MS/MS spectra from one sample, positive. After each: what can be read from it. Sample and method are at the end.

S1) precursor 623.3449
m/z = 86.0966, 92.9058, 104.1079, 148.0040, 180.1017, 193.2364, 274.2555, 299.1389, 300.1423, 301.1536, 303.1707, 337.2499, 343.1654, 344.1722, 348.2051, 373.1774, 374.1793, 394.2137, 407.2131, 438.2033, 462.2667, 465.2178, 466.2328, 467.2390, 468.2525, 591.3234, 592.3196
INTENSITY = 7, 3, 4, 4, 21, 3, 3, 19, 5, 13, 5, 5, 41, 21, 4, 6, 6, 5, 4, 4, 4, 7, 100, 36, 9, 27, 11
annotation = C5H12N+, -, -, -, C10H14NO2+, -, -, C17H19N2O3+, -, C17H21N2O3+, C17H23N2O3+, -, C19H23N2O4+, C19H24N2O4+•, -, -, -, -, -, -, -, -, C26H32N3O5+, -, C31H34NO3+, -, -
Assignment: Best ion formula, uncertain: C34H47N4O7+. (p = 0.66). RT 228 s.

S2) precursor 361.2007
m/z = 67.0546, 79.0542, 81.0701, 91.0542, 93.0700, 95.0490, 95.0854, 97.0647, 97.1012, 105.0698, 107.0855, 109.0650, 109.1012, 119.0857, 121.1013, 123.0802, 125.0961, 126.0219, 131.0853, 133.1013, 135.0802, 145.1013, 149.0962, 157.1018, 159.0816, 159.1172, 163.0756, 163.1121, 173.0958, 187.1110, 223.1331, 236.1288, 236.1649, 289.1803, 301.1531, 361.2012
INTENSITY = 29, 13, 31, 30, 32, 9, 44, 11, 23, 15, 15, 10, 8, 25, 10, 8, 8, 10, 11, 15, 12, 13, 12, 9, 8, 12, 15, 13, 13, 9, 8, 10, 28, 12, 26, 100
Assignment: Low-mass fragments fit 163.1121 C11H15O+, 159.1172 C12H15+, 149.0962 C10H13O+, 145.1013 C11H13+, 135.0802 C9H11O+, 133.1013 C10H13+, 131.0853 C10H11+, 125.0961 C8H13O+, 123.0802 C8H11O+, 121.1013 C9H13+, 119.0857 C9H11+, 109.1012 C8H13+, 109.0650 C7H9O+, 107.0855 C8H11+, 105.0698 C8H9+, 97.1012 C7H13+, 97.0647 C6H9O+, 95.0854 C7H11+, 95.0490 C6H7O+, 93.0700 C7H9+, 91.0542 C7H7+, 81.0701 C6H9+, 79.0542 C6H7+, 67.0546 C5H7+. Possible markers: 91.0542 (benzyl or tropylium). RT 242 s.

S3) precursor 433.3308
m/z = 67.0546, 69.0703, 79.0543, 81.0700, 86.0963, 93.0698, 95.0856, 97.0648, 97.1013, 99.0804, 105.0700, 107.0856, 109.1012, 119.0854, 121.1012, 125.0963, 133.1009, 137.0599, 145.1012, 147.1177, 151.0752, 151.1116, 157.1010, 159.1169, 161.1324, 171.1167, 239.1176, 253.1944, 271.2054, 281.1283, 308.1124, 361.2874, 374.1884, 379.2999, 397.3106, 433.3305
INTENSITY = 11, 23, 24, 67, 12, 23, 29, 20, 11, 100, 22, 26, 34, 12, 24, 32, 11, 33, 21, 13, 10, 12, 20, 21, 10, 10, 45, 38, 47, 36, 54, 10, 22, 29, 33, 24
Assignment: Mass differences fit 2 H2O to 397.3106, 3 H2O to 379.2999. Low-mass fragments fit 171.1167 C13H15+, 161.1324 C12H17+, 159.1169 C12H15+, 157.1010 C12H13+, 151.1116 C10H15O+, 145.1012 C11H13+, 137.0599 C8H9O2+, 133.1009 C10H13+, 125.0963 C8H13O+, 121.1012 C9H13+, 119.0854 C9H11+, 109.1012 C8H13+, 107.0856 C8H11+, 105.0700 C8H9+, 99.0804 C6H11O+, 97.1013 C7H13+, 97.0648 C6H9O+, 95.0856 C7H11+, 93.0698 C7H9+, 86.0963 C5H12N+, 81.0700 C6H9+, 79.0543 C6H7+, 69.0703 C5H9+, 67.0546 C5H7+. RT 238 s.

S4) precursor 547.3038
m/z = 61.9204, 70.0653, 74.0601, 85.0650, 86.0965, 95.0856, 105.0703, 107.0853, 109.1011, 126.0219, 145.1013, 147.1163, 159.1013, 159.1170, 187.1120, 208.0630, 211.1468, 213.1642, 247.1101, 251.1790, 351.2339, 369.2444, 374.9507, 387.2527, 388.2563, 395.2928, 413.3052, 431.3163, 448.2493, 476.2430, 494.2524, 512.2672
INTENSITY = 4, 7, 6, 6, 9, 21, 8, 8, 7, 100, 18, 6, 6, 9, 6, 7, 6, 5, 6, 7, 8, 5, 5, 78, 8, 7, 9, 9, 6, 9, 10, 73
annotation = -, C4H8N+, C3H8NO+, C5H9O+, C5H12N+, C7H11+, C8H9+, C8H11+, C8H13+, C2H8NO3S+, C11H13+, C11H15+, C8H15O3+, C12H15+, C13H15O+, -, -, C16H21+, C10H19N2O3S+, -, C21H35O2S+, C21H37O3S+, -, C24H35O4+, -, C19H43N2O4S+, -, -, -, -, -, C26H42NO7S+
Assignment: Best ion formula, uncertain: C26H47N2O8S+. (p = 0.54). RT 238 s.

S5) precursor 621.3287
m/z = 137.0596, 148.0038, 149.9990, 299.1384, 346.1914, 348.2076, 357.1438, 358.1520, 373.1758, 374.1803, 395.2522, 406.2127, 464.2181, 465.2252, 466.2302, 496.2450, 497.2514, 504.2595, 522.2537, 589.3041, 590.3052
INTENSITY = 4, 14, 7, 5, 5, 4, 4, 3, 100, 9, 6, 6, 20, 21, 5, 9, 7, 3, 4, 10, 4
annotation = C8H9O2+, -, -, C17H19N2O3+, C22H24N3O+, C22H26N3O+, C19H21N2O5+, -, C20H25N2O5+, -, -, C24H28N3O3+, C26H30N3O5+, -, -, C27H34N3O6+, -, -, -, C33H41N4O6+, -
Assignment: Best ion formula, uncertain: C34H45N4O7+. (p = 0.61). RT 230 s.
Chance of each structure for C34H44N4O7 [M+H]+: CCC1=C(C)C(Cc2[nH]c(C=C3N=C(C=C4NC(=O)C(C)C4C(C)OC)C(C)=C3CCC(=O)O)c(CCC(=O)O)c2C)NC1=O (in silico): 12%; not listed: 88%

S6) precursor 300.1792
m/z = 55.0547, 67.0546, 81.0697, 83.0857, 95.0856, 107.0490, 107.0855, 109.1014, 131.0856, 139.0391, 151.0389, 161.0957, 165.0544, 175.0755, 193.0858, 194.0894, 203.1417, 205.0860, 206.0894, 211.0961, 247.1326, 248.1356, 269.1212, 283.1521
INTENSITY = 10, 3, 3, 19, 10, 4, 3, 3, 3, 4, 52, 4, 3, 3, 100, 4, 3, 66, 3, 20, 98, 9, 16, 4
annotation = C4H7+, -, -, C6H11+, C7H11+, -, -, -, -, C7H7O3+, C8H7O3+, C11H13O+, -, -, -, -, -, C12H13O3+, -, C11H15O4+, C15H19O3+, -, -, -
Assignment: Best ion formula, uncertain: C15H26NO5+. (p = 0.72). RT 236 s.

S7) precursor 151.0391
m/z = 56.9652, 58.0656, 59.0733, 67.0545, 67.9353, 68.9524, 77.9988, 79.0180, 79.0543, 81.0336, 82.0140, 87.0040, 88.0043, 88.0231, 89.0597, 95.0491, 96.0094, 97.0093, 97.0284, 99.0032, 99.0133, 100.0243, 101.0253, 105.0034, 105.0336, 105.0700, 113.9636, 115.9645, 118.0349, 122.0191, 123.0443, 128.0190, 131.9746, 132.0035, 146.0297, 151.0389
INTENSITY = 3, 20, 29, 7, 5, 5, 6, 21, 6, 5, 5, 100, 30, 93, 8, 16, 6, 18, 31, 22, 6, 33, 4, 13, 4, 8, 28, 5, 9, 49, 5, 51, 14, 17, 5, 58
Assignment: Composition C8H7O3+; not identified further. Possibly formed in the source. Much of the strong signal is not assigned to this ion. RT 236 s.

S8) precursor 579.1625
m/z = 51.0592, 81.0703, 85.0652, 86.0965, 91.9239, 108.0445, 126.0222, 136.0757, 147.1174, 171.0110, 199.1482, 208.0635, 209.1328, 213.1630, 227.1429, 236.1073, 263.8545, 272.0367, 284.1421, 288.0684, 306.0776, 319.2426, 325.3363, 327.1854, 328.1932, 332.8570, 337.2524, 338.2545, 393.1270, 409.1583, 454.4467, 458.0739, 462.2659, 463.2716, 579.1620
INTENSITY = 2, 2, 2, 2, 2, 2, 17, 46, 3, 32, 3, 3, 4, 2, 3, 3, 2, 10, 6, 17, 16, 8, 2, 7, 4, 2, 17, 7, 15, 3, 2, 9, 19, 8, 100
annotation = -, -, -, C5H12N+, -, C6H6NO+, C2H8NO3S+, C8H10NO+, C11H15+, C7H7O3S+, C15H19+, C7H14NO4S+, C16H17+, C16H21+, C16H19O+, C16H14NO+, -, -, C21H18N+, C15H14NO3S+, -, -, -, C23H23N2+, -, -, -, -, C22H21N2O3S+, C23H25N2O3S+, -, C22H20NO6S2+, -, -, C30H31N2O6S2+ precursor
Assignment: Best ion formula, uncertain: C30H31N2O6S2+. Likely class: Benzene and substituted derivatives. (p = 0.80). RT 233 s.
Chance of each structure for C30H31N2O6S2 [M]+: CCNc1ccc(C(=C2C=CC(=[N+](CC)Cc3cccc(S(=O)(=O)O)c3)C=C2)c2ccccc2S(=O)(=O)O)cc1: 30%; not listed: 70%

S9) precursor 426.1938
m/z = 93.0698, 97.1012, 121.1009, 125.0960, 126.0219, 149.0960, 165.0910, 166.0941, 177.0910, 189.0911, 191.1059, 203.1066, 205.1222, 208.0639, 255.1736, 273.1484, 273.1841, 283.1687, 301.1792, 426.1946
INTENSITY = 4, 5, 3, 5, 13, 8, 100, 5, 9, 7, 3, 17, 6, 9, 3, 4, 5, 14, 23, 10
annotation = C7H9+, C7H13+, -, C8H13O+, C2H8NO3S+, C10H13O+, C10H13O2+, -, C11H13O2+, C12H13O2+, -, C13H15O2+, C13H17O2+, C7H14NO4S+, -, -, C18H25O2+, C19H23O2+, C19H25O3+, C21H32NO6S+ precursor
Assignment: Likely formula C21H31NO6S ([M+H]+, ion C21H32NO6S+). (p = 0.83). RT 235 s.

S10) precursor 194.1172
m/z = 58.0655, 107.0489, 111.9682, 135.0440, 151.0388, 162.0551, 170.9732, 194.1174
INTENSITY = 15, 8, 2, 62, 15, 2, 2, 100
annotation = C3H8N+, C7H7O+, -, C8H7O2+, -, -, -, C11H16NO2+ precursor
Assignment: Tentatively (4-carboxyphenyl)methyl-trimethylazanium, C[N+](C)(C)Cc1ccc(C(=O)O)cc1 (C11H16NO2, [M]+). (p = 0.55). RT 233 s.
Chance of each structure for C11H16NO2 [M]+: (4-carboxyphenyl)methyl-trimethylazanium, C[N+](C)(C)Cc1ccc(C(=O)O)cc1: 55%; (3-carboxyphenyl)methyl-trimethylazanium, C[N+](C)(C)Cc1cccc(C(=O)O)c1: 6%; not listed: 39%

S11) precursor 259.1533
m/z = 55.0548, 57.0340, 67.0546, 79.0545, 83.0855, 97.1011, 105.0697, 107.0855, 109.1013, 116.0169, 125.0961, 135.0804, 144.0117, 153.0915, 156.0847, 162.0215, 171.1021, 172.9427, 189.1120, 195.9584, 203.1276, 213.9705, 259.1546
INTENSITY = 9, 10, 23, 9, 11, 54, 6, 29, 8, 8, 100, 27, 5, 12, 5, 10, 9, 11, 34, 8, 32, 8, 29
annotation = C4H7+, C3H5O+, C5H7+, C6H7+, C6H11+, C7H13+, C8H9+, C8H11+, C8H13+, -, C8H13O+, C9H11O+, -, C9H13O2+, -, -, C9H15O3+, -, C9H17O4+, -, C10H19O4+, -, C13H23O5+ precursor
Assignment: Likely formula C13H22O5 ([M+H]+, ion C13H23O5+). (p = 0.85). RT 231 s.
Chance of each structure for C13H22O5 [M+H]+: COC(=O)CCCCCCCC(=O)OCC1CO1 (in silico): 5%; 9-[(3-methyloxiran-2-yl)methoxy]-9-oxononanoic acid, CC1OC1COC(=O)CCCCCCCC(=O)O: 4%; 10-(oxiran-2-ylmethoxy)-10-oxodecanoic acid, O=C(O)CCCCCCCCC(=O)OCC1CO1: 3%; not listed: 88%

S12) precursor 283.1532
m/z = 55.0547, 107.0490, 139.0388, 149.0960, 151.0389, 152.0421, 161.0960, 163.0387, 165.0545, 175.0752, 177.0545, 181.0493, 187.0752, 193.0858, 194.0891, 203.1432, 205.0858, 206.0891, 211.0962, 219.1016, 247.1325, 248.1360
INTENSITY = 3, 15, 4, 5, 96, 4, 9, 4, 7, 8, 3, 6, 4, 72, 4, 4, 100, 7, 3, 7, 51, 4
annotation = -, C7H7O+, C7H7O3+, C10H13O+, C8H7O3+, -, C11H13O+, -, C9H9O3+, -, -, C9H9O4+, -, C11H13O3+, -, -, C12H13O3+, -, -, C13H15O3+, C15H19O3+, -
Assignment: Likely formula C15H22O5 ([M+H]+, ion C15H23O5+). (p = 0.88). RT 234 s.

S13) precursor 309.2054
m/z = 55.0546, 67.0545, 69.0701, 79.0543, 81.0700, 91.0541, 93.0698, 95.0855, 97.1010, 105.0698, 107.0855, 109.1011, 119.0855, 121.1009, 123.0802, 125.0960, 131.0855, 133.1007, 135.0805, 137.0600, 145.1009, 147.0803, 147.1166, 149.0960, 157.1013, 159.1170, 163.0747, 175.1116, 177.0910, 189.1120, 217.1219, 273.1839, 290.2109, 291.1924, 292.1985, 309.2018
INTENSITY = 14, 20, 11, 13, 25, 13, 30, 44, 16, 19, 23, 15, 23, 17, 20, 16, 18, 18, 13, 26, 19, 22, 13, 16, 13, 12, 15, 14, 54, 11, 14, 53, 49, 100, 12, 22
annotation = C4H7+, C5H7+, C5H9+, C6H7+, C6H9+, C7H7+, C7H9+, C7H11+, C7H13+, C8H9+, C8H11+, C8H13+, C9H11+, C9H13+, C8H11O+, C8H13O+, C10H11+, C10H13+, C9H11O+, C8H9O2+, C11H13+, C10H11O+, C11H15+, C10H13O+, C12H13+, C12H15+, C10H11O2+, C12H15O+, C11H13O2+, C9H17O4+, -, C18H25O2+, -, -, -, -
Assignment: Composition C18H29O4+; not identified further. (p = 0.98). RT 240 s.

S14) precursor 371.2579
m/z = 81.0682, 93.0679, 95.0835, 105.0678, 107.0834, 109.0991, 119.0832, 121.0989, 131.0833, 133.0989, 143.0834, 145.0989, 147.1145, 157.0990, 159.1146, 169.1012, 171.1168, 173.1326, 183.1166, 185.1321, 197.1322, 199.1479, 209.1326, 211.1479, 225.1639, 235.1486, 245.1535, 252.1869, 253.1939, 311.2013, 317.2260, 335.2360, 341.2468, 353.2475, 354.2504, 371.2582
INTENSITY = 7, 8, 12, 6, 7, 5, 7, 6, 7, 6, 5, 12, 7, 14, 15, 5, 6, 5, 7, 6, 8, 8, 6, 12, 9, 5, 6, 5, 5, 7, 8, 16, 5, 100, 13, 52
annotation = -, -, -, -, -, -, -, -, -, -, -, -, -, -, -, C13H13+, C13H15+, C13H17+, C14H15+, C14H17+, C15H17+, C15H19+, C16H17+, C16H19+, C17H21+, -, C16H21O2+, -, -, C21H27O2+, C24H29+, C24H31O+, C23H33O2+, C24H33O2+, -, C24H35O3+ precursor
Assignment: Composition C24H35O3+; not identified further. Likely class: Steroids and steroid derivatives. A better scan would help confirm this. (p = 0.98). RT 239 s.

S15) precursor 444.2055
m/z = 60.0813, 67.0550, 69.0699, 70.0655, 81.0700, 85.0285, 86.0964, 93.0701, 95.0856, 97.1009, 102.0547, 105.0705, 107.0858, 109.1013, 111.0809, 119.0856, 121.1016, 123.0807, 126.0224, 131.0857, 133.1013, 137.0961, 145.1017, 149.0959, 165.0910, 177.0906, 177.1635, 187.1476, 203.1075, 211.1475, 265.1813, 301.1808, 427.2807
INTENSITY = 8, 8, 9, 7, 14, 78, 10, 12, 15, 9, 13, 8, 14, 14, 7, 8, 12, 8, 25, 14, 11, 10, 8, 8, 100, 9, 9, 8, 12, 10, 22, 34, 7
annotation = C3H10N+, C5H7+, C5H9+, C4H8N+, C6H9+, C4H5O2+, C5H12N+, C7H9+, C7H11+, C7H13+, C4H8NO2+, C8H9+, C8H11+, C8H13+, C7H11O+, C9H11+, C9H13+, C8H11O+, C2H8NO3S+, C10H11+, C10H13+, C9H13O+, C11H13+, C10H13O+, C10H13O2+, C11H13O2+, C13H21+, C14H19+, C13H15O2+, C16H19+, C19H23N+•, C19H25O3+, -
Assignment: Best ion formula, uncertain: C21H34NO7S+. Another ion of the same compound would help confirm this. (p = 0.65). RT 236 s.

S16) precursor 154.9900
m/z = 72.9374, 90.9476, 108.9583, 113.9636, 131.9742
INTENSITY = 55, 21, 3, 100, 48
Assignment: Reads as inorganic or metal-containing ion. (p = 0.80). RT 235 s.

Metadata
Sample origin: Mus musculus
Mass spectrometer: Q Exactive
Preparation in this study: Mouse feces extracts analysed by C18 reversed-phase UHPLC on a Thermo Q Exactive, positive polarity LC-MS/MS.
Material: feces
Medium: high-fat diet
Study: SEED - Fpr1
Tags: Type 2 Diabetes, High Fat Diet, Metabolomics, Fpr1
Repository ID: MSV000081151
